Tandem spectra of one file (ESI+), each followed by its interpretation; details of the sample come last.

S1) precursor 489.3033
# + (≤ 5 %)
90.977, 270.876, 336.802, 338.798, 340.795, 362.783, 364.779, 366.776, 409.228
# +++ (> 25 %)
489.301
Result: Unassigned. Retention time: 45.4 min.

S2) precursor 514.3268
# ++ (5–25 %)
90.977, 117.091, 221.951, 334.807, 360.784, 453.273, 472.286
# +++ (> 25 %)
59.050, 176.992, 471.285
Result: A weak lead: LPE O-20:2, C25H50NO6P, [M+Na]+. Retention time: 45.3 min.
Peaks: 59.050 C3H7O+; 117.091 C6H13O2+; 176.992 C3H7NaO5P+; 471.285 C23H45NaO6P+ (C2H5N lost)

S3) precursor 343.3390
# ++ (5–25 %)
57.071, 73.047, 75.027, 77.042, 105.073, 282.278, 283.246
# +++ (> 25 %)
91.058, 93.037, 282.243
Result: Small ions: 57.071 C4H9+. Retention time: 45.3 min.

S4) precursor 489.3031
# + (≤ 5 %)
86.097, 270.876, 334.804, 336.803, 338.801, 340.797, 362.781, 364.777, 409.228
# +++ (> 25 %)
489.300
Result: Small ions: 86.097 C5H12N+. Commonly read as 86.097 (leucine or isoleucine immonium), though other structures fit. Retention time: 45.3 min.

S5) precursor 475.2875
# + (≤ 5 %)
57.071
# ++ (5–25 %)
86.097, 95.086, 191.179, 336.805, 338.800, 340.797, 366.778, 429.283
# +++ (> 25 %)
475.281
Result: Precursor loses CH2O2 to 429.283. Small ions: 95.086 C7H11+, 86.097 C5H12N+, 57.071 C4H9+. Commonly read as 86.097 (leucine or isoleucine immonium), though other structures fit. Retention time: 45.4 min.

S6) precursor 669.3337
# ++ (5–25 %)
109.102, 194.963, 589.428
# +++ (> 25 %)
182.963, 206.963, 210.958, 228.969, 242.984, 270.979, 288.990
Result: Small ions: 109.102 C8H13+. Retention time: 45.3 min.

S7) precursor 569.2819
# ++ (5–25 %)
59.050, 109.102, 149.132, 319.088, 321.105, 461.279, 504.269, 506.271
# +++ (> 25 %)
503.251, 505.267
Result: Precursor loses CH2O2 + H2O to 505.267. Small ions: 149.132 C11H17+, 109.102 C8H13+, 59.050 C3H7O+. Retention time: 45.4 min.

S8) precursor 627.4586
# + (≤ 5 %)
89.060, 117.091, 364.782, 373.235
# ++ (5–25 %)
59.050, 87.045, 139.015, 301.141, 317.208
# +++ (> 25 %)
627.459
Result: Tentative composition C37H64NaO6+. Retention time: 45.4 min.
Peaks: 59.050 C3H7O+; 87.045 C4H7O2+; 117.091 C6H13O2+; 301.141 C16H22NaO4+; 373.235 C21H34NaO4+; 627.459 precursor

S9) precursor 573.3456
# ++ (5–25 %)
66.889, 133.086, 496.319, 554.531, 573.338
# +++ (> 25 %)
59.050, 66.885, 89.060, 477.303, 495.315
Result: Small ions: 133.086 C6H13O3+, 89.060 C4H9O2+, 59.050 C3H7O+. Commonly read as 89.060 (polyethylene glycol unit), though other structures fit. Retention time: 45.5 min.

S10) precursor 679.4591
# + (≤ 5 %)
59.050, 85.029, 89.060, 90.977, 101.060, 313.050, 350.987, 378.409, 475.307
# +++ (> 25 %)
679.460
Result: Composition C33H68NaO12+; not identified further. This ion alone may not settle the call. Retention time: 45.3 min.

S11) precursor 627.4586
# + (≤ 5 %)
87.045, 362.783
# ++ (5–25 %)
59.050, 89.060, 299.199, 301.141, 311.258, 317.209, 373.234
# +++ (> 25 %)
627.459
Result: Tentative composition C37H64NaO6+. Retention time: 45.3 min.
Peaks: 59.050 C3H7O+; 87.045 C4H7O2+; 299.199 C18H28NaO2+; 301.141 C16H22NaO4+; 317.209 C18H30NaO3+; 373.234 C21H34NaO4+; 627.459 precursor

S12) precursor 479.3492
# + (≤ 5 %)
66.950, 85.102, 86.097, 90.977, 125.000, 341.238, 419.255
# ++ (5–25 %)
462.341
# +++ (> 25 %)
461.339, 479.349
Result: Precursor loses H2O to 461.339. Small ions: 86.097 C5H12N+. Retention time: 45.3 min.

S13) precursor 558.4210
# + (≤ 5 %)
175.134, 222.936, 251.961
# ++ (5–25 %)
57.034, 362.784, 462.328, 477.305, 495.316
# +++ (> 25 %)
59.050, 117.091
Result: Best structure, with high confidence: PPG (9), CC(O)COC(C)COC(C)COC(C)COC(C)COC(C)COC(C)COC(C)COC(C)CO (C27H56O10, [M+NH4]+). Class: Organooxygen compounds. This scan alone may not settle the call. Retention time: 45.3 min.
Possible structures for C27H56O10 [M+NH4]+ (probability): PPG (9), CC(O)COC(C)COC(C)COC(C)COC(C)COC(C)COC(C)COC(C)COC(C)CO: 0.91; none of these: 0.09
Peaks: 57.034 C3H5O+; 59.050 C3H7O+; 117.091 C6H13O2+

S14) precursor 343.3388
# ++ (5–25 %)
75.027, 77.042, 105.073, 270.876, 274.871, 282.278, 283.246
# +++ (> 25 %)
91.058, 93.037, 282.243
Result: No annotation. Retention time: 45.4 min.

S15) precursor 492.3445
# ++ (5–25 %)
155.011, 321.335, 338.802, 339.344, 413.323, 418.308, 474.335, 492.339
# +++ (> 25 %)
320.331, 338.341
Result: Likely the lipid LPE O-20:2 (C25H50NO6P, [M+H]+). Retention time: 45.5 min.
Peaks: 155.011 C3H8O5P+; 320.331 C22H42N+; 418.308 C22H45NO4P+ (C3H6O2 lost); 474.335 C25H49NO5P+ (H2O lost)

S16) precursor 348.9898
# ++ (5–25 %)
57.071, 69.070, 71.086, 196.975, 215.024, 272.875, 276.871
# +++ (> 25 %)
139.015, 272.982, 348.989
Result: [M+Na]+ of C9H18Cl3O4P; probably Tris(1-chloro-2-propyl)phosphate, CC(CCl)OP(=O)(OC(C)CCl)OC(C)CCl or a near isomer. Class: Organic phosphoric acids and derivatives. Retention time: 45.3 min.
Possible structures for C9H18Cl3O4P [M+Na]+ (probability): Tris(1-chloro-2-propyl)phosphate, CC(CCl)OP(=O)(OC(C)CCl)OC(C)CCl: 0.29; Tris(3-chloropropyl) phosphate, O=P(OCCCCl)(OCCCCl)OCCCCl: 0.05; bis(1-chloropropan-2-yl) 2-chloropropyl phosphate, CC(Cl)COP(=O)(OC(C)CCl)OC(C)CCl: 0.04; Tris(2-chloropropyl) phosphate, CC(Cl)COP(=O)(OCC(C)Cl)OCC(C)Cl: 0.03; none of these: 0.59
Peaks: 57.071 C4H9+; 69.070 C5H9+; 71.086 C5H11+; 348.989 precursor

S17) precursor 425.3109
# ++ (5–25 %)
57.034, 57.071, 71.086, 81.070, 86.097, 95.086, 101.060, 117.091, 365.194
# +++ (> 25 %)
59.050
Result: [M+H]+ of C21H44O8; probably PPG (7), CC(O)COC(C)COC(C)COC(C)COC(C)COC(C)COC(C)CO or a near isomer. Class: Organooxygen compounds. Retention time: 45.3 min.
Possible structures for C21H44O8 [M+H]+ (probability): PPG (7), CC(O)COC(C)COC(C)COC(C)COC(C)COC(C)COC(C)CO: 0.26; CC(O)COCC(C)OCC(C)OCC(C)OCC(C)OCC(C)OCC(C)O: 0.06; none of these: 0.68
Peaks: 57.034 C3H5O+; 57.071 C4H9+; 59.050 C3H7O+; 71.086 C5H11+; 81.070 C6H9+; 95.086 C7H11+; 101.060 C5H9O2+; 117.091 C6H13O2+

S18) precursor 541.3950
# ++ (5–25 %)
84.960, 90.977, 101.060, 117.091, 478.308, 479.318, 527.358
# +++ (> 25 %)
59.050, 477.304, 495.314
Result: Composition C27H57O10+; not identified further. This scan alone may not settle the call. Retention time: 45.2 min.

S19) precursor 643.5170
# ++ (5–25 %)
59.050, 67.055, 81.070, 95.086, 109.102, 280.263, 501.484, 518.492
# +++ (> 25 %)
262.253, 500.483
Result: [M+H]+ of C36H71N2O5P; a weak lead is CCCCCCCCCC=CCCC=CC(O)C(COP(=O)(O)CCN)NC(=O)CCCCCCCCCCCCCCC or something close to it. Class: Sphingolipids. Retention time: 45.3 min.
Possible structures for C36H71N2O5P [M+H]+ (probability): CCCCCCCCCC=CCCC=CC(O)C(COP(=O)(O)CCN)NC(=O)CCCCCCCCCCCCCCC: 0.38; none of these: 0.62
Peaks: 59.050 C3H7O+; 67.055 C5H7+; 81.070 C6H9+; 95.086 C7H11+; 109.102 C8H13+; 262.253 C18H32N+; 500.483 C34H62NO+; 518.492 C34H64NO2+

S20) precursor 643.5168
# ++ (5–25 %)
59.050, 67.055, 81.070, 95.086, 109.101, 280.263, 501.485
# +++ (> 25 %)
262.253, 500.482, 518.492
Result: [M+H]+ of C36H71N2O5P; a weak lead is CCCCCCCCCC=CCCC=CC(O)C(COP(=O)(O)CCN)NC(=O)CCCCCCCCCCCCCCC or something close to it. Class: Sphingolipids. Retention time: 45.4 min.
Possible structures for C36H71N2O5P [M+H]+ (probability): CCCCCCCCCC=CCCC=CC(O)C(COP(=O)(O)CCN)NC(=O)CCCCCCCCCCCCCCC: 0.38; none of these: 0.62
Peaks: 59.050 C3H7O+; 67.055 C5H7+; 81.070 C6H9+; 95.086 C7H11+; 109.101 C8H13+; 262.253 C18H32N+; 280.263 C18H34NO+; 500.482 C34H62NO+; 518.492 C34H64NO2+

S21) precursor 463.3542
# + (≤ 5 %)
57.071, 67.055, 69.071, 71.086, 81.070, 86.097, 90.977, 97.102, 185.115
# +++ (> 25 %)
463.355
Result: Small ions: 97.102 C7H13+, 86.097 C5H12N+, 81.070 C6H9+, 71.086 C5H11+, 69.071 C5H9+, 67.055 C5H7+, 57.071 C4H9+. Retention time: 45.4 min.

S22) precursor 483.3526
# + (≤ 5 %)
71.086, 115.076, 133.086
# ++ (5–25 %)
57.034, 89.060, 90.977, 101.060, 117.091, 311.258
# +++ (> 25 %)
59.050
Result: [M+H]+ of C24H50O9; probably PPG (8), CC(O)COC(C)COC(C)COC(C)COC(C)COC(C)COC(C)COC(C)CO or a near isomer. Class: Organooxygen compounds. Retention time: 45.4 min.
Possible structures for C24H50O9 [M+H]+ (probability): PPG (8), CC(O)COC(C)COC(C)COC(C)COC(C)COC(C)COC(C)COC(C)CO: 0.23; CC(O)COC(C)COC(C)COC(C)COCC(C)OCC(C)OCC(C)OCC(C)O: 0.13; none of these: 0.64
Peaks: 57.034 C3H5O+; 59.050 C3H7O+; 89.060 C4H9O2+; 101.060 C5H9O2+; 117.091 C6H13O2+

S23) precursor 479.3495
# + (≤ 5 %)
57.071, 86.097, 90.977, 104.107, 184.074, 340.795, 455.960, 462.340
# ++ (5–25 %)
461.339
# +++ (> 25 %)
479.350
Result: Ranked ion formulas (unconfirmed): C27H47N2O5+ (62% of fragment height). The first would be C27H46N2O5 as [M+H]+. If C27H47N2O5+: fragment formulas: 461.339 C27H45N2O4+, 86.097 C5H12N+. Retention time: 45.4 min.

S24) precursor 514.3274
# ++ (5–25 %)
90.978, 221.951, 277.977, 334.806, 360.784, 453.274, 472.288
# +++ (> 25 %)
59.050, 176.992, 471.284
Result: A weak lead: LPE O-20:2, C25H50NO6P, [M+Na]+. Retention time: 45.2 min.
Peaks: 59.050 C3H7O+; 176.992 C3H7NaO5P+; 453.274 C23H43NaO5P+ (C2H7NO lost); 471.284 C23H45NaO6P+ (C2H5N lost)

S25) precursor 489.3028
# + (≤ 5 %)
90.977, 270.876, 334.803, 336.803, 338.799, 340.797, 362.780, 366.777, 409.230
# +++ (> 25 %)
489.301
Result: Unknown. Retention time: 45.5 min.

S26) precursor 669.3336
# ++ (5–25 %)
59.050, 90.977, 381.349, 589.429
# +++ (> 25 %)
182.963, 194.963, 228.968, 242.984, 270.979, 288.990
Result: Small ions: 59.050 C3H7O+. Retention time: 45.4 min.

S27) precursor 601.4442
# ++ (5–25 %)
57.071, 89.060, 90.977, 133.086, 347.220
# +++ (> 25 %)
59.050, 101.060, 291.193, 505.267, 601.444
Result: Tentative composition C35H62NaO6+. Retention time: 45.4 min.
Peaks: 57.071 C4H9+; 59.050 C3H7O+; 101.060 C5H9O2+; 291.193 C16H28NaO3+; 347.220 C19H32NaO4+; 601.444 precursor

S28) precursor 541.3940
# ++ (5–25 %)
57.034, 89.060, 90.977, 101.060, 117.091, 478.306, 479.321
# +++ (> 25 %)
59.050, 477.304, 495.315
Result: Composition C27H57O10+; not identified further. This scan alone may not settle the call. Retention time: 45.5 min.

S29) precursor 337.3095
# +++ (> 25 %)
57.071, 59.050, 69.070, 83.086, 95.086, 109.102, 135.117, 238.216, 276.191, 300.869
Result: Likely formula C22H40O2 ([M+H]+, ion C22H41O2+). Retention time: 45.5 min.
Peaks: 57.071 C4H9+; 59.050 C3H7O+; 69.070 C5H9+; 83.086 C6H11+; 95.086 C7H11+; 109.102 C8H13+; 135.117 C10H15+

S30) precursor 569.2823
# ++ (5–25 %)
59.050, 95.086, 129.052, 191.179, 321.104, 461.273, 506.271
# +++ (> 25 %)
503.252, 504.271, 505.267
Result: Precursor loses CH2O2 + H2O to 505.267. Small ions: 95.086 C7H11+, 59.050 C3H7O+. Retention time: 45.3 min.

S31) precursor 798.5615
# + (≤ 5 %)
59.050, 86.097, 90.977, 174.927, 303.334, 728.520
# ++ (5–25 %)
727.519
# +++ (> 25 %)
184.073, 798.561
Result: Likely the lipid PC 36:4;O (C44H80NO9P, [M+H]+). This scan alone may not settle the call. Retention time: 45.3 min.
Peaks: 86.097 C5H12N+; 184.073 C5H15NO4P+; 798.561 precursor

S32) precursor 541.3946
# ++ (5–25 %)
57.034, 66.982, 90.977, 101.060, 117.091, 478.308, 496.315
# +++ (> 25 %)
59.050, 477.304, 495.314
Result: Composition C27H57O10+; not identified further. This scan alone may not settle the call. Retention time: 45.4 min.

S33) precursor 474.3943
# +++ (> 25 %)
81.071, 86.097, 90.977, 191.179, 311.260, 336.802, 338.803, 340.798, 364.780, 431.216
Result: Composition C30H52NO3+; not identified further. Retention time: 45.4 min.

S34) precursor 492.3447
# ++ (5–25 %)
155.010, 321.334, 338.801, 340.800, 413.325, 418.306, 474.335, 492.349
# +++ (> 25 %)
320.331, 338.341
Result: Likely the lipid LPE O-20:2 (C25H50NO6P, [M+H]+). Retention time: 45.4 min.
Peaks: 155.010 C3H8O5P+; 320.331 C22H42N+; 338.341 C22H44NO+; 474.335 C25H49NO5P+ (H2O lost); 492.349 precursor

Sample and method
Source: Bathymodiolus azoricus
Instrument: Q Exactive
Study design: Gill tissue from different Bathymodiolus mussel species was extracted to profile lipids and secondary metabolites by LC-MS/MS. The design compares species, with several individuals per species.
Preparation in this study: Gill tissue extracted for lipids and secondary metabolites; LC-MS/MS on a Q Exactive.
Material: gill tissue
Study: Bathymodiolus comp
Repository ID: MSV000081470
